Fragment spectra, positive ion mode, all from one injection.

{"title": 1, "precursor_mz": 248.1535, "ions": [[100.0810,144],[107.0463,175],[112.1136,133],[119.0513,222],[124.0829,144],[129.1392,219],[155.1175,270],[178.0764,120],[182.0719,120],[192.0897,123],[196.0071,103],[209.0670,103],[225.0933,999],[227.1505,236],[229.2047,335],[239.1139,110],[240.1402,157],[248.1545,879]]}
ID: Neutral losses: C4H8 to 192.0897. Low-mass fragments fit 129.1392 C7H17N2+. No formula scored well. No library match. Retention 2.4 min.

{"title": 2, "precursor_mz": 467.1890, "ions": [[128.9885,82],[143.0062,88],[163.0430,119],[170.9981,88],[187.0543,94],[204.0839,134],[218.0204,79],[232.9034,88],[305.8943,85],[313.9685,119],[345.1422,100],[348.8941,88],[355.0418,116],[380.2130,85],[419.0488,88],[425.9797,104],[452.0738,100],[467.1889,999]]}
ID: Composition C21H32NaO10+; not identified further. This ion alone may not settle the call. Retention 2.4 min.

{"title": 3, "precursor_mz": 445.2075, "ions": [[111.0453,110],[159.1157,72],[160.0884,68],[211.1106,68,"C15H15O+"],[235.1330,169,"C14H19O3+"],[247.0941,72],[247.1328,313,"C15H19O3+"],[265.1012,83],[265.1422,999,"C15H21O4+"],[266.1445,183],[281.1292,68],[343.1380,70,"C16H23O8+"],[384.6943,65],[420.0836,70],[424.4181,70],[425.1315,68],[433.2306,83],[440.1880,74]]}
ID: [M+H]+ of C21H32O10; probably dihydrophaseic acid 4-O-glucoside, CC(C=CC1(O)C2(C)COC1(C)CC(OC1OC(CO)C(O)C(O)C1O)C2)=CC(=O)O or a near isomer. Retention 2.4 min.
Possible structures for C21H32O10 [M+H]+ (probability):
- dihydrophaseic acid 4-O-glucoside, CC(C=CC1(O)C2(C)COC1(C)CC(OC1OC(CO)C(O)C(O)C1O)C2)=CC(=O)O: 0.79
- something else: 0.21

{"title": 4, "precursor_mz": 522.3284, "ions": [[86.0961,159,"C5H12N+"],[126.0536,175,"C4H6N4O+•"],[175.1565,100],[183.1486,226,"C10H19N2O+"],[211.1433,164,"C11H19N2O2+"],[215.1408,178,"C13H17N3+•"],[216.1467,110,"C8H18N5O2+"],[221.1049,83],[237.0548,92,"C15H9O3+"],[296.0698,89],[312.1960,824,"C20H26NO2+"],[409.2483,248,"C25H33N2O3+"],[410.2538,253],[439.1201,108],[440.1463,94],[477.7443,97],[508.1773,116],[522.3271,999,"C26H44N5O6+ precursor"]]}
ID: Likely formula C26H43N5O6 ([M+H]+, ion C26H44N5O6+). This scan alone may not settle the call. Retention 2.5 min.
Possible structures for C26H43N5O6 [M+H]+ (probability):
- CCC(C)C(N)C(=O)N1CCCC1C(=O)N1CCCC1C(=O)N1CCCC1C(=O)NC(C(=O)O)C(C)C (in silico): 0.07
- CC(C)CC(N)C(=O)N1CCCC1C(=O)N1CCCC1C(=O)N1CCCC1C(=O)NC(C(=O)O)C(C)C (in silico): 0.06
- something else: 0.87

{"title": 5, "precursor_mz": 493.2809, "ions": [[119.0487,22,"C8H7O+"],[120.0561,18,"C6H6N3+"],[155.1176,68,"C8H15N2O+"],[212.1762,11,"C11H22N3O+"],[214.1936,17],[229.2028,49,"C11H25N4O+"],[237.0936,14],[247.0798,9],[251.0703,67,"C16H11O3+"],[252.0728,17],[265.0869,126,"C17H13O3+"],[266.0900,29],[322.1472,12],[348.1252,12,"C21H18NO4+"],[419.1948,18,"C25H27N2O4+ loss of C3H10N2"],[464.2544,36,"C27H34N3O4+ loss of CH3N"],[476.2580,12,"C28H34N3O4+ loss of NH3"],[493.2814,999,"C28H37N4O4+ precursor"]]}
ID: [M+H]+ of C28H36N4O4; a weak lead is O=C1C2c3cc(ccc3OC2c2ccc(O)cc2)C2CC(O)=NCCCN1CCCCNCCCN2 or something close to it. Retention 2.5 min.
Possible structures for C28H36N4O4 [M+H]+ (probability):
- O=C1C2c3cc(ccc3OC2c2ccc(O)cc2)C2CC(O)=NCCCN1CCCCNCCCN2: 0.35
- O=C1CC2NCCCNCCCCN(CCCN1)C(=O)C=Cc1ccc(O)c(c1)Oc1ccc2cc1: 0.12
- O=C1CC2NCCCNCCCCN(CCCN1)C(=O)C1c3c(cccc32)OC1c1ccc(O)cc1: 0.11
- O=C1CC2NCCCCNCCCN(CCCN1)C(=O)C1c3cc2ccc3OC1c1ccc(O)cc1: 0.06
- something else: 0.36

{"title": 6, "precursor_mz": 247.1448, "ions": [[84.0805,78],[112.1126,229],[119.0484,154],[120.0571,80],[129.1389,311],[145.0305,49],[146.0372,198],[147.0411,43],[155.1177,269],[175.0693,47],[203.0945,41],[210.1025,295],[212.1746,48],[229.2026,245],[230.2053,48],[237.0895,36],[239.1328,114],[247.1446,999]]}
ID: Best ion formula, uncertain: C14H19N2O2+. This scan alone may not settle the call. Retention 2.5 min.

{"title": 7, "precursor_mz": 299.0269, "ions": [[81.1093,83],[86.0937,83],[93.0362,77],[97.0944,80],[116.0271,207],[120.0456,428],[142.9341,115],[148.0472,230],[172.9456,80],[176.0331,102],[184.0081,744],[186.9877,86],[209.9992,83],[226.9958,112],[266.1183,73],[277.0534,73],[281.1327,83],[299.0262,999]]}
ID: Likely formula C10H10N4O3S2 ([M+H]+, ion C10H11N4O3S2+). Retention 2.5 min.

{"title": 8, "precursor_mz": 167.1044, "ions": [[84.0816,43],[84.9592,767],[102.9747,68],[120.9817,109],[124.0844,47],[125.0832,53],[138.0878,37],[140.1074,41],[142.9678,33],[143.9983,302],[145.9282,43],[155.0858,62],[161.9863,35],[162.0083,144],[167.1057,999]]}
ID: Reads as inorganic or metal-containing ion. This scan alone may not settle the call. Retention 2.5 min.

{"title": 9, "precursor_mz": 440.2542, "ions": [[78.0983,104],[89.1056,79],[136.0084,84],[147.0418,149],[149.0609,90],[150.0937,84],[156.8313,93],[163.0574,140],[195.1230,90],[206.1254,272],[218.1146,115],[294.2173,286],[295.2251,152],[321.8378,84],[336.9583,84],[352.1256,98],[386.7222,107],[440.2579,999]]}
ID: Composition C25H34N3O4+; not identified further. This scan alone may not settle the call. Retention 2.5 min.

{"title": 10, "precursor_mz": 442.2700, "ions": [[107.0470,52],[119.0476,34],[147.0436,158,"C9H7O2+"],[205.1309,131],[206.1178,698,"C12H16NO2+"],[207.1221,165],[220.1357,39],[262.9564,34],[276.2019,47],[277.2003,34],[278.1948,35],[294.2182,150,"C16H28N3O2+"],[295.2294,96,"C21H29N+•"],[380.0422,43],[411.1071,36],[439.2484,36],[440.2581,392],[442.2707,999,"C25H36N3O4+ precursor"]]}
ID: Best ion formula, uncertain: C25H36N3O4+. This scan alone may not settle the call. Retention 2.6 min.

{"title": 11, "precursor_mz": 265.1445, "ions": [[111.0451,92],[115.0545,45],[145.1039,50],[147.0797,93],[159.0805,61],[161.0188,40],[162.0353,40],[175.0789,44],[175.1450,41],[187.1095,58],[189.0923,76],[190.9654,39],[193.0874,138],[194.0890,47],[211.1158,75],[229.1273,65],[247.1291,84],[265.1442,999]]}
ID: Likely formula C15H20O4 ([M+H]+, ion C15H21O4+). Retention 2.7 min.

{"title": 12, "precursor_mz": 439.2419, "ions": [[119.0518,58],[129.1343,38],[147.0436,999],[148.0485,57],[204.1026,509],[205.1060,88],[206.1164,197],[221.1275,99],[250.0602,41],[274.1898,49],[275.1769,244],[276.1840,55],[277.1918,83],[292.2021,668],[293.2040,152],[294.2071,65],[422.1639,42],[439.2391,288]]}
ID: Best ion formula, uncertain: C25H32N3O4+. What was isolated is the M+1 isotope of that ion. Retention 2.7 min.

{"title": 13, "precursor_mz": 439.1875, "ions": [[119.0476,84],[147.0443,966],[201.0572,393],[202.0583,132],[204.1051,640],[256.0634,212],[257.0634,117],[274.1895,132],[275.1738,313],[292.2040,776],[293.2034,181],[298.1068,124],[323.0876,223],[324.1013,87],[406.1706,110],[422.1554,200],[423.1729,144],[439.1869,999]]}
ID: Best ion formula, uncertain: C24H27N2O6+. This scan alone may not settle the call. Retention 2.7 min.

{"title": 14, "precursor_mz": 292.2026, "ions": [[119.0545,65],[137.0544,36],[147.0443,388,"C9H7O2+"],[148.0457,62],[204.1026,232,"C12H14NO2+ loss of C4H12N2"],[205.1059,112],[221.1274,135,"C12H17N2O2+ loss of C4H9N"],[234.0971,36],[235.0080,44],[245.1034,49],[251.9497,41],[268.1029,46],[274.1100,36],[275.1787,203],[279.0551,44],[280.0540,51],[280.1025,36],[292.2022,999,"C16H26N3O2+ precursor"]]}
ID: Best ion formula, uncertain: C16H26N3O2+. May be an in-source fragment. Retention 2.8 min.

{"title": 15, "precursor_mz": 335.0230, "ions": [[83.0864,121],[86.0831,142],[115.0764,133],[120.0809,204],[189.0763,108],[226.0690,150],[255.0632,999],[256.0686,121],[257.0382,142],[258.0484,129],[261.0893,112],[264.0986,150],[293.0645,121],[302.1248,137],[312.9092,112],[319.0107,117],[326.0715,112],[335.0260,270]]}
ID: Low-mass fragments fit 120.0809 C8H10N+, 115.0764 C6H11O2+, 83.0864 C6H11+. Possible markers: 120.0809 (phenylalanine immonium). No formula scored well. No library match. Retention 2.8 min.

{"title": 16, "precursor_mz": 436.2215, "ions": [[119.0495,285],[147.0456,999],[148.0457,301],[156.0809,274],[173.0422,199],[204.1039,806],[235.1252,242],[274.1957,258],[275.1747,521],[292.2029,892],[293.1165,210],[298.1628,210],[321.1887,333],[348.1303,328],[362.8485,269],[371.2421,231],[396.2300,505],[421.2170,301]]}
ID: Composition C25H30N3O4+; not identified further. This scan alone may not settle the call. Retention 2.9 min.

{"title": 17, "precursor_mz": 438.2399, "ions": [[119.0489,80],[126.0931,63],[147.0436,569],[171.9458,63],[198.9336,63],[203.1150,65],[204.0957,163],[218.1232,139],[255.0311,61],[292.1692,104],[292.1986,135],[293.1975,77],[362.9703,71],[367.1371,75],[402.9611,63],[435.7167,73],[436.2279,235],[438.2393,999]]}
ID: Likely formula C25H31N3O4 ([M+H]+, ion C25H32N3O4+). Retention 2.9 min.

{"title": 18, "precursor_mz": 533.1304, "ions": [[153.0182,89,"C7H5O4+"],[227.0329,35],[260.0001,37],[270.0536,137,"C15H10O5+•"],[273.9760,39],[285.0169,57],[285.0422,37],[285.0771,999,"C16H13O5+"],[286.0795,259],[333.1644,50],[351.1782,40],[355.7196,39],[392.1172,37],[417.8088,42],[435.7075,47],[468.3061,40],[483.1568,59],[531.3134,39]]}
ID: Likely formula C25H24O13 ([M+H]+, ion C25H25O13+). Retention 2.9 min.

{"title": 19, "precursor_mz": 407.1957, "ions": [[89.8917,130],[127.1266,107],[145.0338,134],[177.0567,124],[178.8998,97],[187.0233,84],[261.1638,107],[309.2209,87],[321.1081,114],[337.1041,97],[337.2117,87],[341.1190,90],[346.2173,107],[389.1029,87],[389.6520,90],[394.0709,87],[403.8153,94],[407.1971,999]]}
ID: Best ion formula, uncertain: C22H28N2NaO4+. This ion alone may not settle the call. Retention 3.0 min.

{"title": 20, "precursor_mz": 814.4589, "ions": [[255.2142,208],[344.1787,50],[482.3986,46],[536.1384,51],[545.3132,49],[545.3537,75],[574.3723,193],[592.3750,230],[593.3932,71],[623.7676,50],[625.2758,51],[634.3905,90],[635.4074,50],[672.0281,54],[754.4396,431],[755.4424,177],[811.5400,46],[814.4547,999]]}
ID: Neutral losses: C2H4O2 to 754.4396, C6H12O6 to 634.3905. No formula scored well. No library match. Retention 3.0 min.

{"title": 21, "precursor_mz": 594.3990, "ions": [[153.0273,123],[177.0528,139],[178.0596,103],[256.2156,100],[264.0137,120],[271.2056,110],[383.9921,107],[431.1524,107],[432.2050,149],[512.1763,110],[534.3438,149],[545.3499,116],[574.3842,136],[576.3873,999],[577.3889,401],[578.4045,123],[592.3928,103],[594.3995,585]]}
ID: Composition C33H56NO8+; not identified further. This scan alone may not settle the call. Retention 3.1 min.

{"title": 22, "precursor_mz": 521.1563, "ions": [[117.0332,40],[145.0262,204],[177.0548,999,"C10H9O3+"],[178.0581,191],[248.1301,77,"C11H22NO3S+"],[265.1564,50,"C14H21N2O3+"],[271.0611,307],[308.0936,38],[329.1521,43],[331.2144,43],[337.1093,74],[345.1119,190],[346.1160,91],[347.1639,95],[371.0934,46],[392.0931,41],[518.8170,38],[521.1569,348,"C24H29N2O9S+ precursor"]]}
ID: Likely formula C24H28N2O9S ([M+H]+, ion C24H29N2O9S+). This scan alone may not settle the call. Retention 3.1 min.

{"title": 23, "precursor_mz": 445.2339, "ions": [[137.0599,530,"C8H9O2+"],[138.0652,111],[147.1187,67],[161.0548,46,"C5H9N2O4+"],[179.0741,93,"C13H9N+•"],[210.0367,46],[219.9873,44],[250.1467,594,"C17H18N2+•"],[251.1510,190],[255.0417,44],[267.1702,663,"C14H23N2O3+"],[268.1772,164,"C11H26NO6+"],[289.9716,44],[296.0295,50],[384.9333,45],[407.0639,48],[433.1740,70],[445.2353,999,"C24H33N2O6+ precursor"]]}
ID: Likely formula C24H32N2O6 ([M+H]+, ion C24H33N2O6+). Retention 3.1 min.
Possible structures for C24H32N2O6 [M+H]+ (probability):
- JBIR-94, COc1cc(CCC(=O)NCCCCNC(=O)CCc2ccc(O)c(OC)c2)ccc1O: 0.39
- something else: 0.61

{"title": 24, "precursor_mz": 911.4435, "ions": [[138.0573,100],[146.0571,92],[261.1019,95,"C17H13N2O+"],[271.0560,126],[467.1385,98],[467.2194,999],[468.2256,98],[475.5493,80],[508.6617,80],[548.1328,112],[553.5984,95],[583.2946,100],[662.7828,115],[665.3668,89],[709.6088,86],[722.1824,95],[813.2164,132],[813.5000,118]]}
ID: [2M+Na]+ of C24H32N2O6; best candidate, uncertain: JBIR-94, COc1cc(CCC(=O)NCCCCNC(=O)CCc2ccc(O)c(OC)c2)ccc1O. This ion alone may not settle the call. Retention 3.1 min.

{"title": 25, "precursor_mz": 519.1137, "ions": [[177.0557,97,"C10H9O3+"],[215.0743,54],[243.0660,27],[271.0605,999,"C15H11O5+"],[272.0639,176],[519.1155,169,"C24H23O13+ precursor"]]}
ID: [M+H]+ of C24H22O13; probably O=C(O)CC(=O)OCC1OC(Oc2cc(O)c3c(=O)cc(-c4ccc(O)cc4)oc3c2)C(O)C(O)C1O or a near isomer. Retention 3.2 min.

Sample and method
Sample origin: Homo sapiens
MS platform: impact
Sample: method: C18 reverse phase, ESI positive, Maxis Impact HD; clinical group: healthy; time: day 18; material: feces; extract: ethanol-water (9:1)
Data set: Malawi Legume Study
Tags: Stool, metabolomics
